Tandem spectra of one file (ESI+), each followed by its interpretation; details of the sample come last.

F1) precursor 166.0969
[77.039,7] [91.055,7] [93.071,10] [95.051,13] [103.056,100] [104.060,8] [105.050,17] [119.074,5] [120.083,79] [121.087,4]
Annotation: Tentative composition C8H12N3O+. This scan alone may not settle the call. Some main peaks are unassigned, so the spectrum may be mixed. Elutes at 0.6 min.

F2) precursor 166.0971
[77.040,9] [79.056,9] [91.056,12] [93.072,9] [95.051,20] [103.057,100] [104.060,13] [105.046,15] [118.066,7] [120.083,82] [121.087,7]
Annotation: Tentative composition C8H12N3O+. This scan alone may not settle the call. Some main peaks are unassigned, so the spectrum may be mixed. Elutes at 0.7 min.

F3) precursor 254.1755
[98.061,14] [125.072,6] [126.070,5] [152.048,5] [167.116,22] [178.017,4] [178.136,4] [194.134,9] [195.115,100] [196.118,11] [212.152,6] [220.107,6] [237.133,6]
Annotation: Tentative composition C14H24NO3+. The call may need more than this one scan. Some main peaks are unassigned, so the spectrum may be mixed. Elutes at 0.7 min.

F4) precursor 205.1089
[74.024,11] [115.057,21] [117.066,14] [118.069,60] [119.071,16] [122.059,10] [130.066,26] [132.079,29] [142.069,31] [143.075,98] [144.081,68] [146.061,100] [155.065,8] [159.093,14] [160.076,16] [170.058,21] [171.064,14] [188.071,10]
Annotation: Reads as calcium adduct ion (CaC6H19N3O2+). Estimated probability 0.71. Elutes at 1.7 min.

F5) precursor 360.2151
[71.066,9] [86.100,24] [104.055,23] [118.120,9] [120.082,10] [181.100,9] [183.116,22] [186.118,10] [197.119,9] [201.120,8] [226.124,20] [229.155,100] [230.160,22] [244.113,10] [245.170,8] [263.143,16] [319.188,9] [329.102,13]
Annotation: Tentative composition C21H30NO4+. This scan alone may not settle the call. Some main peaks are unassigned, so the spectrum may be mixed. Elutes at 2.3 min.

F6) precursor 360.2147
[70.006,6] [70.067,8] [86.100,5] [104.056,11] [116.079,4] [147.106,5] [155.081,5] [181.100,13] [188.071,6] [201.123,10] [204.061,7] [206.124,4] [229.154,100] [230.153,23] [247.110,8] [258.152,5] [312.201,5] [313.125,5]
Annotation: Tentative composition C21H30NO4+. This scan alone may not settle the call. Some main peaks are unassigned, so the spectrum may be mixed. Elutes at 2.3 min.

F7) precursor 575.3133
[120.086,40] [195.111,16] [198.128,13](C14H16N+) [217.134,94](C13H17N2O+) [218.141,22] [226.117,36] [230.107,11] [234.110,27] [245.132,80] [246.141,13] [313.141,9] [323.177,21] [326.184,9] [331.166,67] [411.202,10] [428.218,100] [429.224,28] [430.219,10]
Annotation: Tentative composition C26H44N6NaO7+. Another ion of the same compound would help confirm this. Estimated probability 0.65. Elutes at 2.3 min.

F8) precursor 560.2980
[120.083,8] [141.104,16](C7H13N2O+) [169.099,47] [217.135,8](C13H17N2O+) [245.116,100](C15H17O3+) [246.118,11] [316.171,8](C10H26N3O8+) [392.179,8](C14H26N5O8+)
Annotation: C24H42N5O10+; most likely C24H41N5O10 as [M+H]+. No structure assigned. Likely class: Polypeptides. This scan alone may not settle the call. Estimated probability 0.85. Elutes at 2.4 min.
Ranked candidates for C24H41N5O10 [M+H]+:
- CCC(C)C(NC(=O)C(CCC(=O)O)NC(=O)C(N)C(C)O)C(=O)N1CCCC1C(=O)NC(C(=O)O)C(C)O (in silico), p=10%
- CC(C)CC(NC(=O)C(CCC(=O)O)NC(=O)C(N)C(C)O)C(=O)N1CCCC1C(=O)NC(C(=O)O)C(C)O (in silico), p=6%
- none of these, p=84%

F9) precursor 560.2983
[120.084,5] [141.105,9] [169.099,26] [217.135,6](C13H17N2O+) [245.116,100](C15H17O3+) [246.118,11] [316.169,7](C10H26N3O8+) [392.179,5](C14H26N5O8+)
Annotation: C24H42N5O10+; most likely C24H41N5O10 as [M+H]+. No structure assigned. Likely class: Polypeptides. This scan alone may not settle the call. Estimated probability 0.91. Elutes at 2.4 min.
Ranked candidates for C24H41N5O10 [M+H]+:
- CCC(C)C(NC(=O)C(CCC(=O)O)NC(=O)C(N)C(C)O)C(=O)N1CCCC1C(=O)NC(C(=O)O)C(C)O (in silico), p=11%
- CC(C)CC(NC(=O)C(CCC(=O)O)NC(=O)C(N)C(C)O)C(=O)N1CCCC1C(=O)NC(C(=O)O)C(C)O (in silico), p=7%
- none of these, p=82%

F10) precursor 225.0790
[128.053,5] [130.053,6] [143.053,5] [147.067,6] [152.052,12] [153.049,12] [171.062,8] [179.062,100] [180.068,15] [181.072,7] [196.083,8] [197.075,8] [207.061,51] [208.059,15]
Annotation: Tentative composition C12H9N4O+. Some main peaks are unassigned, so the spectrum may be mixed. Elutes at 2.9 min.

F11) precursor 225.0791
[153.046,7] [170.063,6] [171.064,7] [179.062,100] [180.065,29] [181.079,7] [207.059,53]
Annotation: Tentative composition C12H9N4O+. Elutes at 3.0 min.

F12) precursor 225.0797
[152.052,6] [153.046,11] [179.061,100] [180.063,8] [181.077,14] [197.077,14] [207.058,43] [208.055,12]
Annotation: Tentative composition C12H9N4O+. Elutes at 3.1 min.

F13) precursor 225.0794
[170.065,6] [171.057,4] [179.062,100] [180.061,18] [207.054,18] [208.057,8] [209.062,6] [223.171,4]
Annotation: Tentative composition C12H9N4O+. Some main peaks are unassigned, so the spectrum may be mixed. Elutes at 3.2 min.

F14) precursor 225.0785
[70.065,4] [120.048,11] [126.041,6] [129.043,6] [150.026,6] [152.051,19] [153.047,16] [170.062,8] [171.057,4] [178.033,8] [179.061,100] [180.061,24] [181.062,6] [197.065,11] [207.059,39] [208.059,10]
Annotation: Tentative composition C12H9N4O+. Elutes at 3.2 min.

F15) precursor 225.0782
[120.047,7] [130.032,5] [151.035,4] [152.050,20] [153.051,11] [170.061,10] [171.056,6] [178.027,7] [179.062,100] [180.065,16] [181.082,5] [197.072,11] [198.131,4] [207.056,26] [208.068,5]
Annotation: Tentative composition C12H9N4O+. This scan alone may not settle the call. Elutes at 3.3 min.

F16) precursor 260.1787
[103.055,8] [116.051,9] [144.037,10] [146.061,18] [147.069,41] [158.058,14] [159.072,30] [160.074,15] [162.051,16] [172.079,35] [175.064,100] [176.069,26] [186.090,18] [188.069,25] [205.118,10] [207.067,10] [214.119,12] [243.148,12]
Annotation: Tentative composition C15H22N3O+. The call may need more than this one scan. Elutes at 3.3 min.

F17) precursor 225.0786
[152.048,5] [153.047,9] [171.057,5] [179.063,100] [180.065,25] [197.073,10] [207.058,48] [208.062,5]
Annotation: Tentative composition C12H9N4O+. Some main peaks are unassigned, so the spectrum may be mixed. Elutes at 3.4 min.

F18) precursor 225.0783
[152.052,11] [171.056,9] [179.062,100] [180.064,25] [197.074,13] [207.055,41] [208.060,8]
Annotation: Tentative composition C12H9N4O+. Elutes at 3.4 min.

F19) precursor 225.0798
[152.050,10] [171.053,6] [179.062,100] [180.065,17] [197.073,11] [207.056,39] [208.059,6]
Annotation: Tentative composition C12H9N4O+. Elutes at 3.5 min.

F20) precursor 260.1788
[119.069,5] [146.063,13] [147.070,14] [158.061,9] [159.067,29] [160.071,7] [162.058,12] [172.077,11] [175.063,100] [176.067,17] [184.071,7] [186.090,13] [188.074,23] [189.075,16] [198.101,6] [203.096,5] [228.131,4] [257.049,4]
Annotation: Tentative composition C15H22N3O+. The call may need more than this one scan. Elutes at 3.5 min.

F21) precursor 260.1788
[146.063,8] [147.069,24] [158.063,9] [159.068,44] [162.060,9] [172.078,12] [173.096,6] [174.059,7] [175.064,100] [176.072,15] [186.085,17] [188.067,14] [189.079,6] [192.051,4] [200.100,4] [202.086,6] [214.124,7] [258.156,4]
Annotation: Tentative composition C15H22N3O+. The call may need more than this one scan. Elutes at 3.5 min.

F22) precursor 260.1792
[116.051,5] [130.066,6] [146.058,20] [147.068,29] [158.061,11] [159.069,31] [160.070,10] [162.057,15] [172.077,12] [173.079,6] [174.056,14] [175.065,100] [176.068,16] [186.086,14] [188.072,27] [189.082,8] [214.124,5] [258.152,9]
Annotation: Tentative composition C15H22N3O+. The call may need more than this one scan. Elutes at 3.5 min.

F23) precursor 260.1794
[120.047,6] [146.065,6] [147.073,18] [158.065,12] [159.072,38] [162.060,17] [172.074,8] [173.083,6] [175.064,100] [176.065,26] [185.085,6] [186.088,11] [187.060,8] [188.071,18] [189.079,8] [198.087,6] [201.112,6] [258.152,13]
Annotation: Tentative composition C15H22N3O+. The call may need more than this one scan. Elutes at 3.6 min.

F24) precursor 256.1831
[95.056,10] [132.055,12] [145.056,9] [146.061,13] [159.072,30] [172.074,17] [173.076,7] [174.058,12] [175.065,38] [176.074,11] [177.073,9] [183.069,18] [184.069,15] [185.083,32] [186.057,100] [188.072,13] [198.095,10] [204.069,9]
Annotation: Reads as calcium adduct ion (CaC12H28N2O+). Estimated probability 0.80. Elutes at 4.1 min.

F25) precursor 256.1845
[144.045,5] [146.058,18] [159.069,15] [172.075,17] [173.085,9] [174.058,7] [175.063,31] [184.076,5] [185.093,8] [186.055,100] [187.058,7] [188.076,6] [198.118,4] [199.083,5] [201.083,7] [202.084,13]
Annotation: Reads as calcium adduct ion (CaC12H28N2O+). Estimated probability 0.80. Elutes at 4.1 min.

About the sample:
Organism or sample type: Pseudomonas aeruginosa
Acquired on: microTOF LC
Study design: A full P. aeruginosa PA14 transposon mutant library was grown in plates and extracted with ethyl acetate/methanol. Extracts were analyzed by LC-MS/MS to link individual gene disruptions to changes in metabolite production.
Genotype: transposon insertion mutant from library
Extract: ethyl acetate/methanol
Strain: PA14
Study: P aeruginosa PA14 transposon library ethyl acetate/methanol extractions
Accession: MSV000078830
